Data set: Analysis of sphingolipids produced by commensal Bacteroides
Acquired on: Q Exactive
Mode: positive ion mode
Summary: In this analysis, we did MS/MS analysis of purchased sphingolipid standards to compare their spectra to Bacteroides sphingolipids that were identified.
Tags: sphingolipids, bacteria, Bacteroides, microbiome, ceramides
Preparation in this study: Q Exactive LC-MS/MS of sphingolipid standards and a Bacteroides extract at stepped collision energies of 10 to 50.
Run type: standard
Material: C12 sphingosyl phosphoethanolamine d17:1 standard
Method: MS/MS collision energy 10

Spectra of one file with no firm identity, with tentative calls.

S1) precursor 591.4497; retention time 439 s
450.430 Th / 100 (C29H56NO2+); 573.439 Th / 17 (C31H62N2O5P+ (H2O lost)); 591.449 Th / 84 (C31H64N2O6P+ precursor)
Interpretation: Probably PE-Cer 29:1;O2, C31H63N2O6P, as [M+H]+.

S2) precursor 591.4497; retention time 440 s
450.430 Th / 100 (C29H56NO2+); 573.439 Th / 15 (C31H62N2O5P+ (H2O lost)); 591.449 Th / 87 (C31H64N2O6P+ precursor)
Interpretation: Probably PE-Cer 29:1;O2, C31H63N2O6P, as [M+H]+.

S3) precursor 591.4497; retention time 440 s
450.430 Th / 100 (C29H56NO2+); 573.439 Th / 17 (C31H62N2O5P+ (H2O lost)); 591.449 Th / 90 (C31H64N2O6P+ precursor)
Interpretation: Probably PE-Cer 29:1;O2, C31H63N2O6P, as [M+H]+.

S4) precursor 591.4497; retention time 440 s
432.420 Th / 5 (C29H54NO+); 450.431 Th / 100 (C29H56NO2+); 573.439 Th / 18 (C31H62N2O5P+ (H2O lost)); 591.449 Th / 89 (C31H64N2O6P+ precursor)
Interpretation: Probably PE-Cer 29:1;O2, C31H63N2O6P, as [M+H]+.

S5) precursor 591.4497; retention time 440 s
450.430 Th / 100 (C29H56NO2+); 573.440 Th / 18 (C31H62N2O5P+ (H2O lost)); 591.449 Th / 89 (C31H64N2O6P+ precursor)
Interpretation: Probably PE-Cer 29:1;O2, C31H63N2O6P, as [M+H]+.

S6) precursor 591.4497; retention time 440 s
450.430 Th / 100 (C29H56NO2+); 573.439 Th / 16 (C31H62N2O5P+ (H2O lost)); 591.449 Th / 87 (C31H64N2O6P+ precursor)
Interpretation: Probably PE-Cer 29:1;O2, C31H63N2O6P, as [M+H]+.

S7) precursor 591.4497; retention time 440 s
450.430 Th / 100 (C29H56NO2+); 573.438 Th / 16 (C31H62N2O5P+ (H2O lost)); 591.449 Th / 77 (C31H64N2O6P+ precursor)
Interpretation: Probably PE-Cer 29:1;O2, C31H63N2O6P, as [M+H]+.

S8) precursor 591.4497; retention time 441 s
450.430 Th / 100 (C29H56NO2+); 573.439 Th / 13 (C31H62N2O5P+ (H2O lost)); 591.449 Th / 88 (C31H64N2O6P+ precursor)
Interpretation: Probably PE-Cer 29:1;O2, C31H63N2O6P, as [M+H]+.

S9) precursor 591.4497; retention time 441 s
432.420 Th / 4 (C29H54NO+); 450.430 Th / 100 (C29H56NO2+); 573.438 Th / 15 (C31H62N2O5P+ (H2O lost)); 591.449 Th / 93 (C31H64N2O6P+ precursor)
Interpretation: Probably PE-Cer 29:1;O2, C31H63N2O6P, as [M+H]+.

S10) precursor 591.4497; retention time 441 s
450.430 Th / 100 (C29H56NO2+); 573.438 Th / 20 (C31H62N2O5P+ (H2O lost)); 591.449 Th / 84 (C31H64N2O6P+ precursor)
Interpretation: Probably PE-Cer 29:1;O2, C31H63N2O6P, as [M+H]+.

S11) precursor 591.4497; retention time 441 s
450.430 Th / 100 (C29H56NO2+); 573.439 Th / 17 (C31H62N2O5P+ (H2O lost)); 591.449 Th / 83 (C31H64N2O6P+ precursor)
Interpretation: Probably PE-Cer 29:1;O2, C31H63N2O6P, as [M+H]+.

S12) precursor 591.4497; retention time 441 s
432.421 Th / 4 (C29H54NO+); 450.430 Th / 100 (C29H56NO2+); 573.439 Th / 15 (C31H62N2O5P+ (H2O lost)); 591.449 Th / 78 (C31H64N2O6P+ precursor)
Interpretation: Probably PE-Cer 29:1;O2, C31H63N2O6P, as [M+H]+.

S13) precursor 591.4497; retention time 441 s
450.430 Th / 100 (C29H56NO2+); 573.439 Th / 17 (C31H62N2O5P+ (H2O lost)); 591.449 Th / 97 (C31H64N2O6P+ precursor)
Interpretation: Probably PE-Cer 29:1;O2, C31H63N2O6P, as [M+H]+.

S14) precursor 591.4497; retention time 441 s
432.421 Th / 5 (C29H54NO+); 450.430 Th / 100 (C29H56NO2+); 573.438 Th / 17 (C31H62N2O5P+ (H2O lost)); 591.449 Th / 82 (C31H64N2O6P+ precursor)
Interpretation: Probably PE-Cer 29:1;O2, C31H63N2O6P, as [M+H]+.

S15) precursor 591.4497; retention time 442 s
450.430 Th / 100 (C29H56NO2+); 573.438 Th / 15 (C31H62N2O5P+ (H2O lost)); 591.449 Th / 94 (C31H64N2O6P+ precursor)
Interpretation: Probably PE-Cer 29:1;O2, C31H63N2O6P, as [M+H]+.

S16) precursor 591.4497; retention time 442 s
450.430 Th / 100 (C29H56NO2+); 573.438 Th / 16 (C31H62N2O5P+ (H2O lost)); 591.449 Th / 96 (C31H64N2O6P+ precursor)
Interpretation: Probably PE-Cer 29:1;O2, C31H63N2O6P, as [M+H]+.

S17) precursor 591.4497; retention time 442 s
450.431 Th / 100 (C29H56NO2+); 573.438 Th / 16 (C31H62N2O5P+ (H2O lost)); 591.449 Th / 99 (C31H64N2O6P+ precursor)
Interpretation: Probably PE-Cer 29:1;O2, C31H63N2O6P, as [M+H]+.

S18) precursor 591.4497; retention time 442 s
450.430 Th / 100 (C29H56NO2+); 573.439 Th / 15 (C31H62N2O5P+ (H2O lost)); 591.449 Th / 85 (C31H64N2O6P+ precursor)
Interpretation: Probably PE-Cer 29:1;O2, C31H63N2O6P, as [M+H]+.

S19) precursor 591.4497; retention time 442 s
450.430 Th / 100 (C29H56NO2+); 573.438 Th / 21 (C31H62N2O5P+ (H2O lost)); 591.449 Th / 92 (C31H64N2O6P+ precursor)
Interpretation: Ion C31H64N2O6P+, likely [M+H]+ of C31H63N2O6P; structure open.

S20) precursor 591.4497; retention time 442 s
450.430 Th / 100 (C29H56NO2+); 573.439 Th / 16 (C31H62N2O5P+ (H2O lost)); 591.449 Th / 93 (C31H64N2O6P+ precursor)
Interpretation: Probably PE-Cer 29:1;O2, C31H63N2O6P, as [M+H]+.

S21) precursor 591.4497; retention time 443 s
450.431 Th / 100 (C29H56NO2+); 573.437 Th / 18 (C31H62N2O5P+ (H2O lost)); 591.449 Th / 83 (C31H64N2O6P+ precursor)
Interpretation: Probably PE-Cer 29:1;O2, C31H63N2O6P, as [M+H]+.

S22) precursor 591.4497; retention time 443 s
226.951 Th / 6; 450.430 Th / 100 (C29H56NO2+); 573.437 Th / 21 (C31H62N2O5P+ (H2O lost)); 591.449 Th / 89 (C31H64N2O6P+ precursor)
Interpretation: Probably PE-Cer 29:1;O2, C31H63N2O6P, as [M+H]+.

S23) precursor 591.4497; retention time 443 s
450.430 Th / 100 (C29H56NO2+); 573.438 Th / 16 (C31H62N2O5P+ (H2O lost)); 591.449 Th / 93 (C31H64N2O6P+ precursor)
Interpretation: Probably PE-Cer 29:1;O2, C31H63N2O6P, as [M+H]+. A better scan would help confirm this.

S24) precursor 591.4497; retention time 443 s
450.430 Th / 100 (C29H56NO2+); 573.439 Th / 20 (C31H62N2O5P+ (H2O lost)); 591.449 Th / 90 (C31H64N2O6P+ precursor)
Interpretation: Probably PE-Cer 29:1;O2, C31H63N2O6P, as [M+H]+.

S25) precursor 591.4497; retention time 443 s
450.430 Th / 100 (C29H56NO2+); 573.439 Th / 17 (C31H62N2O5P+ (H2O lost)); 591.449 Th / 92 (C31H64N2O6P+ precursor)
Interpretation: Probably PE-Cer 29:1;O2, C31H63N2O6P, as [M+H]+.
